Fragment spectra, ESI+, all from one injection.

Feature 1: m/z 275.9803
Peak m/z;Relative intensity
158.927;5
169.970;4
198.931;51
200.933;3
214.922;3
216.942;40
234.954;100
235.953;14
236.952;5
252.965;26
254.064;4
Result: Likely inorganic or metal-containing ion. RT 85 s.

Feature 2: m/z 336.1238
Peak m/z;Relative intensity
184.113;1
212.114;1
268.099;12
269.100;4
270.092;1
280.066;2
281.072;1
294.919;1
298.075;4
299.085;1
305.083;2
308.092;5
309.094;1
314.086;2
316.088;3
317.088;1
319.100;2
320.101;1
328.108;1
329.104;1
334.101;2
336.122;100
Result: Likely Coumarin 314, CCOC(=O)c1cc2cc3c4c(c2oc1=O)CCCN4CCC3 (C18H19NO4, [M+Na]+). RT 254 s.

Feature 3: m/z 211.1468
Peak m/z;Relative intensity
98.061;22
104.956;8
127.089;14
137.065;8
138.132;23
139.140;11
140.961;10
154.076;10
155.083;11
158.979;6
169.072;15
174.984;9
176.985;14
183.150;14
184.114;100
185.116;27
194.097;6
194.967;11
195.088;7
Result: Precursor loses C4H8 to 155.083. Formula: undetermined. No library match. RT 225 s.

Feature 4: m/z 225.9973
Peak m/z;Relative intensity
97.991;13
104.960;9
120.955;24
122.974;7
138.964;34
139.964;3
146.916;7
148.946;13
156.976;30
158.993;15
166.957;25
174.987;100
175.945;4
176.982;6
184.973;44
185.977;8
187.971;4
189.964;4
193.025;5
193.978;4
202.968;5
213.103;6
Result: Likely inorganic or metal-containing ion. RT 103 s.

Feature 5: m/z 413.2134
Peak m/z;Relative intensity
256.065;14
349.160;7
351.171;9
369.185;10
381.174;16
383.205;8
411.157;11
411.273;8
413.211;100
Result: Best ion formula, uncertain: C15H30N6NaO6+. This ion alone may not settle the call. RT 510 s.

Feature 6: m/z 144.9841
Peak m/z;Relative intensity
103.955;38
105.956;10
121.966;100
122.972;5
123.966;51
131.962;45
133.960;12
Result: Likely inorganic or metal-containing ion. RT 452 s.

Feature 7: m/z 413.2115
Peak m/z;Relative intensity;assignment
196.002;7;
214.030;6;
223.102;5;C6H15N4O5+
254.057;3;
256.101;4;
337.160;5;
351.175;5;
369.177;5;C14H26N4NaO6+
381.188;10;C14H26N6NaO5+
411.353;4;
413.215;100;C15H30N6NaO6+ precursor
Result: Likely Hexa(methoxymethyl)melamine, COCN(COC)c1nc(N(COC)COC)nc(N(COC)COC)n1 (C15H30N6O6, [M+Na]+). RT 636 s.
Chance of each structure for C15H30N6O6 [M+Na]+: 0.79 Hexa(methoxymethyl)melamine, COCN(COC)c1nc(N(COC)COC)nc(N(COC)COC)n1; 0.21 none of these

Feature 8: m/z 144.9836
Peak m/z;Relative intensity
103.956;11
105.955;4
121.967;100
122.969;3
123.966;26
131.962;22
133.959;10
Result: Likely inorganic or metal-containing ion. RT 596 s.

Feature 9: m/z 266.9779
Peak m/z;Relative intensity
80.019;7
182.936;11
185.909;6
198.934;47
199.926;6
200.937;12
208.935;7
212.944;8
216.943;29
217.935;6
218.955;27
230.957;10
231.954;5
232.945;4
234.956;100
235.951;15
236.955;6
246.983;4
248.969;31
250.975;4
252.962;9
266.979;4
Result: Likely inorganic or metal-containing ion. RT 21 s.

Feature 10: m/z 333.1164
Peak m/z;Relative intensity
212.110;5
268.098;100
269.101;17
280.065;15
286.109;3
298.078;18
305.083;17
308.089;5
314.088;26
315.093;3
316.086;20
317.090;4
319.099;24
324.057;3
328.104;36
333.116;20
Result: Likely metal adduct ion. RT 253 s.

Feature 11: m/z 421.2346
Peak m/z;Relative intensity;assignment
103.999;7;
146.981;14;C2H5NaO4P+
177.090;36;
211.140;5;
213.150;7;C12H21O3+
221.057;22;
283.162;5;
293.036;7;
295.196;10;
307.128;11;C11H25NaO6P+
313.206;14;
321.147;87;C12H27NaO6P+
322.155;13;
331.209;13;
335.190;11;
419.251;7;
421.230;100;C18H39NaO7P+ precursor
Result: Likely Tri(butoxyethyl)phosphate, CCCCOCCOP(=O)(OCCOCCCC)OCCOCCCC or a close isomer (C18H39O7P, [M+Na]+). Likely class: Organic phosphoric acids and derivatives. RT 322 s.
Chance of each structure for C18H39O7P [M+Na]+: 0.56 Tri(butoxyethyl)phosphate, CCCCOCCOP(=O)(OCCOCCCC)OCCOCCCC; 0.44 none of these

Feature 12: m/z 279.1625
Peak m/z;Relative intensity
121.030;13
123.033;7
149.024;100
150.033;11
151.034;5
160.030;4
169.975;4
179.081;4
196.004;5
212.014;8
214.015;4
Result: Formula candidates: C13H27O4S+ (score 0.12, explains 46%). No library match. RT 334 s.

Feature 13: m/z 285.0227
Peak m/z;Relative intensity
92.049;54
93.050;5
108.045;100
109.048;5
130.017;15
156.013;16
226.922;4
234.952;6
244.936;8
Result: Formula candidates: C12H8ClF2N2O2+ (score 0.50, explains 63%). If right, neutral C12H7ClF2N2O2, [M+H]+. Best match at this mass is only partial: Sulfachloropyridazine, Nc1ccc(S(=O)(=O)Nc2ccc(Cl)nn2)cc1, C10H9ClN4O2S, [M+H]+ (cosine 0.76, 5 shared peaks). RT 86 s.

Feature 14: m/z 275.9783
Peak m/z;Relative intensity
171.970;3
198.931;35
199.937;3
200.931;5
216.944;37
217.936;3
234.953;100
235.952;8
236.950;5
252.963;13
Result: Likely inorganic or metal-containing ion. RT 136 s.

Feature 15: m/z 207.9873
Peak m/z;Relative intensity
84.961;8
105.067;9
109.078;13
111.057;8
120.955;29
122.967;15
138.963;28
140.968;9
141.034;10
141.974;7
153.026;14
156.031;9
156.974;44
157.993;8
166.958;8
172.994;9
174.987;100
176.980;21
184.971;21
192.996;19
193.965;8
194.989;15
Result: Likely inorganic or metal-containing ion. RT 107 s.

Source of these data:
Sample: run type: standard; material: retention time standard mix
Project: 3D Nightshades Soils, Blanks, Standards
